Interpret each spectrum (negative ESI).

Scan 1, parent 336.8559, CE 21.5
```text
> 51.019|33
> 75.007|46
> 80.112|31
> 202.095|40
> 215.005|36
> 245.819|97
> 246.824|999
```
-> Likely inorganic or metal-containing ion. (p = 0.80). Retention time: 1342 s.

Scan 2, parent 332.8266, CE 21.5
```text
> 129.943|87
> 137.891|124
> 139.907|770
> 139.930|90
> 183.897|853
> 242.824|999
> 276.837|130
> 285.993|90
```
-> Likely inorganic or metal-containing ion. (p = 0.80). Retention time: 1342 s.

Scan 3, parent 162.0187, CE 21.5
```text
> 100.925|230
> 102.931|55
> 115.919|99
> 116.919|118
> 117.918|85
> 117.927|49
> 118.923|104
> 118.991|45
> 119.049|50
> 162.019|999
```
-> Likely inorganic or metal-containing ion. (p = 0.80) The spectrum may be mixed. Retention time: 1342 s.

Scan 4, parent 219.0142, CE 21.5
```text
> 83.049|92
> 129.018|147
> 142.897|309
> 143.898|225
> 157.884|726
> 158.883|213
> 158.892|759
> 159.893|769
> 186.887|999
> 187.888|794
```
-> Likely inorganic or metal-containing ion. (p = 0.80) The spectrum may be mixed. Retention time: 1343 s.

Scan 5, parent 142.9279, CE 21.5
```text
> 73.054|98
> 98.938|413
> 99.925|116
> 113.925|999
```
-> Likely inorganic or metal-containing ion. (p = 0.80). Retention time: 1343 s.

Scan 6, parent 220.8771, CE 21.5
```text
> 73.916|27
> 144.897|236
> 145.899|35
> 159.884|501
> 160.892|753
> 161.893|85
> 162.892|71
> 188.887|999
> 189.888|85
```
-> Likely inorganic or metal-containing ion. (p = 0.80). Retention time: 1343 s.

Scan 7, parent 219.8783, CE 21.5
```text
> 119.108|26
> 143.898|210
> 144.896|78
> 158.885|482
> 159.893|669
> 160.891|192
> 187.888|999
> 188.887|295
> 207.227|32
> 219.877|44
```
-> Likely inorganic or metal-containing ion. (p = 0.80). Retention time: 1343 s.

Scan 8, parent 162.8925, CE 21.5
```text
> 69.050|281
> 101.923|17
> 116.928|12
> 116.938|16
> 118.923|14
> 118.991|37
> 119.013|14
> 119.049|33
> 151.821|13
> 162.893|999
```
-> Likely inorganic or metal-containing ion. This scan alone may not settle the call. (p = 0.78). Retention time: 1344 s.

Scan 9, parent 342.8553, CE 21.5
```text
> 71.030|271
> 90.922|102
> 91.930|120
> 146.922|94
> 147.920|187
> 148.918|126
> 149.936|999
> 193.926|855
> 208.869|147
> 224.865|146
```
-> Likely inorganic or metal-containing ion. (p = 0.80). Retention time: 1344 s.

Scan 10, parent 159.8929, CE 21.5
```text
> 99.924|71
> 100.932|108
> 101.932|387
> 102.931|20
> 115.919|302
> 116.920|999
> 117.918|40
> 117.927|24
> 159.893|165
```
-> Likely inorganic or metal-containing ion. (p = 0.80) The spectrum may be mixed. Retention time: 1344 s.

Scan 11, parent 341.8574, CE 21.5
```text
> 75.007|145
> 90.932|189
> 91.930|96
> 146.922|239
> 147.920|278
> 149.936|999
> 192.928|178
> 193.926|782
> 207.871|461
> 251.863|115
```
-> Likely inorganic or metal-containing ion. (p = 0.80). Retention time: 1344 s.

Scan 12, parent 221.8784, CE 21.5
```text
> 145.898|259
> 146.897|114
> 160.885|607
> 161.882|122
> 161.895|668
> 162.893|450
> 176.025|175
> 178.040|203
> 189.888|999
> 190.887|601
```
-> Likely inorganic or metal-containing ion. (p = 0.80). Retention time: 1344 s.

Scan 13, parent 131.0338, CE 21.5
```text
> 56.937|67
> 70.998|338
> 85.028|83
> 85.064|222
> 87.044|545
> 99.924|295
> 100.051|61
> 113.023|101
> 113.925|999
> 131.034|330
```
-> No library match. Formula: undetermined. Precursor loses CO2 to 87.044. The spectrum may be mixed. Retention time: 1344 s.

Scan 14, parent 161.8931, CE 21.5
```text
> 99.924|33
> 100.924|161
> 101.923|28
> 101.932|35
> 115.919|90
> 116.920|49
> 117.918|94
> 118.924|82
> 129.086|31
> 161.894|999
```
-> Likely inorganic or metal-containing ion. (p = 0.80) The spectrum may be mixed. Retention time: 1344 s.

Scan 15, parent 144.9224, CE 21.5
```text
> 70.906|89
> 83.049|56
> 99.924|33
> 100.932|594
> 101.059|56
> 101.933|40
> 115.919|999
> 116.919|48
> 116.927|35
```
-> Likely inorganic or metal-containing ion. (p = 0.80). Retention time: 1345 s.

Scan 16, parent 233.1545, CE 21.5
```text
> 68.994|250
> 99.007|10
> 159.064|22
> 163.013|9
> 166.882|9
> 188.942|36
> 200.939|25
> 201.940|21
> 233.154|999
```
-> Likely inorganic or metal-containing ion. This scan alone may not settle the call. (p = 0.78). Retention time: 1345 s.

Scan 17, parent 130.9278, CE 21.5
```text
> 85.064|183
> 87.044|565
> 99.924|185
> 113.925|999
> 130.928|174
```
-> Likely inorganic or metal-containing ion. (p = 0.80) The spectrum may be mixed. Retention time: 1345 s.

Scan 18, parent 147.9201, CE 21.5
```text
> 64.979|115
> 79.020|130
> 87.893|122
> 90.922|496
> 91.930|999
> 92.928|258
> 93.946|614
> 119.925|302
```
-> Likely inorganic or metal-containing ion. (p = 0.80). Retention time: 1345 s.

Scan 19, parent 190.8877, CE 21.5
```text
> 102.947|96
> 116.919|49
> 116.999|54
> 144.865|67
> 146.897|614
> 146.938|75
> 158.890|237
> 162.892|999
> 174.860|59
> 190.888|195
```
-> Likely inorganic or metal-containing ion. (p = 0.80). Retention time: 1346 s.

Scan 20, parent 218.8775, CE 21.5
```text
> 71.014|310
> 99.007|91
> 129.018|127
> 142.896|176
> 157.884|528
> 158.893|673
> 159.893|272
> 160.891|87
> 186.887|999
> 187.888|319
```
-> Likely inorganic or metal-containing ion. (p = 0.80). Retention time: 1346 s.

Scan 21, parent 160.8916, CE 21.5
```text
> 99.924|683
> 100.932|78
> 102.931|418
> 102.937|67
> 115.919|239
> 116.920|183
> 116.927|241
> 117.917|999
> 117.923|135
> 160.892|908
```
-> Likely inorganic or metal-containing ion. (p = 0.80) The spectrum may be mixed. Retention time: 1346 s.

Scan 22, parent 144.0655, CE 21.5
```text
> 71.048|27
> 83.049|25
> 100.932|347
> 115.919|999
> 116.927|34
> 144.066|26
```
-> Likely inorganic or metal-containing ion. (p = 0.80). Retention time: 1346 s.

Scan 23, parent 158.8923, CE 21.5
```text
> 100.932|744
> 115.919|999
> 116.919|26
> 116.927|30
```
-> Likely inorganic or metal-containing ion. (p = 0.80) The spectrum may be mixed. Retention time: 1346 s.

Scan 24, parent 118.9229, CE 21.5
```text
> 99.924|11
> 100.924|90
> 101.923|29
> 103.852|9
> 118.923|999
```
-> Likely inorganic or metal-containing ion. (p = 0.80) The spectrum may be mixed. Retention time: 1346 s.

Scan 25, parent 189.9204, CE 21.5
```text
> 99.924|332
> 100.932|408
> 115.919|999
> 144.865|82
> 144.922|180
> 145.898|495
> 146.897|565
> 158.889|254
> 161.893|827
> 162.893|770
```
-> Likely inorganic or metal-containing ion. (p = 0.80). Retention time: 1347 s.

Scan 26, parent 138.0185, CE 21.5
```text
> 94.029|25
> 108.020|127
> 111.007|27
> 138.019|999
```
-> Likely inorganic or metal-containing ion. This scan alone may not settle the call. (p = 0.78). Retention time: 1347 s.

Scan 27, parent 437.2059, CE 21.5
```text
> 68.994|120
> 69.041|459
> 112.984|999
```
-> Tentative composition C23H30N2NaO5-. Another ion of the same compound would help confirm this. Retention time: 1347 s.

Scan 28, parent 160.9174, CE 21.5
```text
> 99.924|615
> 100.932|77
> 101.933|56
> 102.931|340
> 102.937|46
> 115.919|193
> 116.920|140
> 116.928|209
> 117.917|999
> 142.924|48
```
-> Likely inorganic or metal-containing ion. (p = 0.80) The spectrum may be mixed. Retention time: 1347 s.

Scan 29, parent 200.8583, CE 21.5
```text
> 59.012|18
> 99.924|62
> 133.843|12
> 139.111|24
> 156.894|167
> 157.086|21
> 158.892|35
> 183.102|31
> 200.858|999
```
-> Likely inorganic or metal-containing ion. (p = 0.80) The spectrum may be mixed. Retention time: 1347 s.

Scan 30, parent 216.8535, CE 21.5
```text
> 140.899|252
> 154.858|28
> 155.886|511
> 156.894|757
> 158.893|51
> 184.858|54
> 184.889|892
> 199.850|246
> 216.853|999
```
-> Likely inorganic or metal-containing ion. (p = 0.80) The spectrum may be mixed. Retention time: 1347 s.

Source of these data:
Sample origin: Solanum lycopersicum
Mass spectrometer: Thermo Q Exactive Plus Orbitrap
Study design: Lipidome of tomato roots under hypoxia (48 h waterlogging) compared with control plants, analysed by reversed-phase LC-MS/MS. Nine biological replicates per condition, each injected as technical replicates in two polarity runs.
Material: roots
Extract: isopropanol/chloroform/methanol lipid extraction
Treatment: hypoxia (48 h waterlogging)
Method: C30 reversed phase, negative mode
Strain: Moneymaker
Title: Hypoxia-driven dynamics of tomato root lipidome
